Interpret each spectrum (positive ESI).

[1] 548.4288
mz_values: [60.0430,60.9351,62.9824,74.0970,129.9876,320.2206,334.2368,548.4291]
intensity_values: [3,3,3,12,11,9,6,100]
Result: C31H59NNaO5+; most likely C31H59NO5 as [M+Na]+. No structure assigned. Class: Carboxylic acids and derivatives. This ion alone may not settle the call. (p = 0.86). It comes off at 12.6 min.
Annotated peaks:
- 74.0970 = C4H12N+
- 320.2206 = C17H31NNaO3+
- 334.2368 = C18H33NNaO3+
- 548.4291 = C31H59NNaO5+ (precursor)

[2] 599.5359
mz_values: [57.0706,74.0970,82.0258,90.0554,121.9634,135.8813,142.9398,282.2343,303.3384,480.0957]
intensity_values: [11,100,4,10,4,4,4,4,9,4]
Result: Tentative composition C35H71N2O5+. This ion alone may not settle the call. (p = 0.57). It comes off at 12.6 min.
Annotated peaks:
- 57.0706 = C4H9+
- 74.0970 = C4H12N+
- 90.0554 = C3H8NO2+

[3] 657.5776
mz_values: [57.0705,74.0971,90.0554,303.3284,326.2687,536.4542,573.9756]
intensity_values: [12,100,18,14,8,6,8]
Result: Fragments with one fitting formula: 90.0554 C3H8NO2+, 74.0971 C4H12N+. Ranked ion formulas (unconfirmed): C38H77N2O6+ 0.31. It comes off at 12.6 min.

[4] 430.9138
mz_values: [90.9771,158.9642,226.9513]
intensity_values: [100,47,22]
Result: Probably not a sample metabolite as such: salt cluster ion, C6H6O12Na7+. (p = 0.84). It comes off at 12.6 min.

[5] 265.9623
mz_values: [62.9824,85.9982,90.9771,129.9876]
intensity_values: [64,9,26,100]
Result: Reads as inorganic or metal-containing ion. (p = 0.80). It comes off at 12.6 min.

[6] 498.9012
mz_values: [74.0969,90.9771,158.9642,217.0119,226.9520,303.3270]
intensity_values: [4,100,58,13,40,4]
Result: Probably not a sample metabolite as such: salt cluster ion, C7H3O10F6Na6+. (p = 0.96). It comes off at 12.6 min.

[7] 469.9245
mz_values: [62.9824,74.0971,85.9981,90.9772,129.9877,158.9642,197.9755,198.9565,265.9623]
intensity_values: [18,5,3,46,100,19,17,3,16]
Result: Reads as inorganic or metal-containing ion. (p = 0.80). It comes off at 12.6 min.

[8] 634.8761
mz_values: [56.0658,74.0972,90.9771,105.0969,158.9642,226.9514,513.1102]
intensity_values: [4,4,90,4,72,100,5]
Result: Reads as inorganic or metal-containing ion. (p = 0.80). It comes off at 12.6 min.

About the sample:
Source given for the study: environmental samples
MS platform: Q Exactive HF
Preparation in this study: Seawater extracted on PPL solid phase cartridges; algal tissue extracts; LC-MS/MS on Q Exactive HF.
Sample metadata: water position: Benthos; material: seawater dissolved organic matter; setting: kelp forest site 2; extract: PPL solid phase extraction
Study: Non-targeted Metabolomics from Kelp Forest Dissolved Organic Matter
